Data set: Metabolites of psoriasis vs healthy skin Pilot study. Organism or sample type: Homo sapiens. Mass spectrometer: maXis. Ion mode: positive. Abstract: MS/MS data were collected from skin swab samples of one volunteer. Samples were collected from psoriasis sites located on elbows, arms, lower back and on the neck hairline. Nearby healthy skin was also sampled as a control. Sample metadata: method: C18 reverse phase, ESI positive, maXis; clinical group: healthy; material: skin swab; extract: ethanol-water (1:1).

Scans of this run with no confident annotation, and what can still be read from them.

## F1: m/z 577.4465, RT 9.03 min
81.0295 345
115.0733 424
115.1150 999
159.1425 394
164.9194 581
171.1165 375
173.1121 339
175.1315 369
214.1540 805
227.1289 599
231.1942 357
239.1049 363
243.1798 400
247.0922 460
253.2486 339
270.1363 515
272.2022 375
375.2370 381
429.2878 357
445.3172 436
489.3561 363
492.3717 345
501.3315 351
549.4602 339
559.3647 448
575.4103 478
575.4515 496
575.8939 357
Ion formula probably C35H61O6+. This scan alone may not settle the call. Much of the strong signal is not assigned to this ion.

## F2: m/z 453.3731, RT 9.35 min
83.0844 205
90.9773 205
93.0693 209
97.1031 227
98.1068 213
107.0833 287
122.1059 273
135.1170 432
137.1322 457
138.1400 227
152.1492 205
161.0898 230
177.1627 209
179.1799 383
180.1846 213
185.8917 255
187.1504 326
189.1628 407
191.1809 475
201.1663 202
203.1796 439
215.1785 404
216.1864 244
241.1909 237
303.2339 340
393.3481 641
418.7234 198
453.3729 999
The ion is C31H49O2+.

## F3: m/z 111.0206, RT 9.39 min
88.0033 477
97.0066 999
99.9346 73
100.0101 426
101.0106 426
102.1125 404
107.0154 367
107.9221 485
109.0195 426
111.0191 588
Ion formula probably C2H8O3P+. This scan alone may not settle the call. Much of the strong signal is not assigned to this ion.

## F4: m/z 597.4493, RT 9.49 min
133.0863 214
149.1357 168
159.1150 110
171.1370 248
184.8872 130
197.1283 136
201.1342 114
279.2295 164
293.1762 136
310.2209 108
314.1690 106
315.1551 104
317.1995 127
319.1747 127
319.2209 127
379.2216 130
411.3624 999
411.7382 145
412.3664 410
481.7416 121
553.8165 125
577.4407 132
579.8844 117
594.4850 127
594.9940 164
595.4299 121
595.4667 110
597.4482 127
Losses from the precursor: HF to 577.4407. Low-mass fragments fit 133.0863 C6H13O3+. Commonly read as 133.0863 (polyethylene glycol unit), though other structures fit. No confident formula. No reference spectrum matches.

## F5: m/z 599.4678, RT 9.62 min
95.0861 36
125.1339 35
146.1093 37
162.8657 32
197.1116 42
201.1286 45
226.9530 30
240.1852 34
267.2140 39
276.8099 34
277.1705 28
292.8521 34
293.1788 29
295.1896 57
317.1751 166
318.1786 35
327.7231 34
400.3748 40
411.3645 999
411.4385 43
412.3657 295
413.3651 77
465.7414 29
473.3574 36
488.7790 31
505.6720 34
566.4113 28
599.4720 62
Ion formula probably C38H63O5+. This ion alone may not settle the call.

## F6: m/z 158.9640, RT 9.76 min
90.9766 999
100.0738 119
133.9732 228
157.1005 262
Likely inorganic or metal-containing ion.

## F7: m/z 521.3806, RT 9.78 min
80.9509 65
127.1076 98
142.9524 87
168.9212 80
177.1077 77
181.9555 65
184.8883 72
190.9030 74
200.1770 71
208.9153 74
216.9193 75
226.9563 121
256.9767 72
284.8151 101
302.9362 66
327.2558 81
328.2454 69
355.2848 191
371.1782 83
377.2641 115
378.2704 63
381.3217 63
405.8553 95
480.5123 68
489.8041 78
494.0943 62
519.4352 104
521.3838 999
Ion formula probably C29H54NaO6+. This ion alone may not settle the call.

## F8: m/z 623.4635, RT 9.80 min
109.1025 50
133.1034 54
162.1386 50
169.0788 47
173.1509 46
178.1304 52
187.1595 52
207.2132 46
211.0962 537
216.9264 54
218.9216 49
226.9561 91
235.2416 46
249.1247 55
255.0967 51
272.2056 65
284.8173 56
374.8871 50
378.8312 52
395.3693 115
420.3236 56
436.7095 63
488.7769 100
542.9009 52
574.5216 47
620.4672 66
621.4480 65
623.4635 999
Ion formula probably C38H64NaO5+. This ion alone may not settle the call.

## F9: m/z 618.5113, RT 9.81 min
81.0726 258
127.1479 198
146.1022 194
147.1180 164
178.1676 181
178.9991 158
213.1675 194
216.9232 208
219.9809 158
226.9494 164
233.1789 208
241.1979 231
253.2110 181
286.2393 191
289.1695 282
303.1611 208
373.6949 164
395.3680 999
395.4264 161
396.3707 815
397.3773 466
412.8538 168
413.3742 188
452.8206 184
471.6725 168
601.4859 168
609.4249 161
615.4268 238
Ion formula probably C38H68NO5+. This scan alone may not settle the call.

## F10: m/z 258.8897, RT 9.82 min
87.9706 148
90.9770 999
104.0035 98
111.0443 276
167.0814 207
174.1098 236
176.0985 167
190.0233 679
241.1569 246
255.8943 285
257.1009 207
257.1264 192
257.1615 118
No confident formula. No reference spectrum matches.

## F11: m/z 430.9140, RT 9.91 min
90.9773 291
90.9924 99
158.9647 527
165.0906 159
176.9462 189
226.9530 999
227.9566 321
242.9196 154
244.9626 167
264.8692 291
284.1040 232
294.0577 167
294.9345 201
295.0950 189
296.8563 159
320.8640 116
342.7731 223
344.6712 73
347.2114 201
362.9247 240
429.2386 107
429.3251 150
Likely inorganic or metal-containing ion.
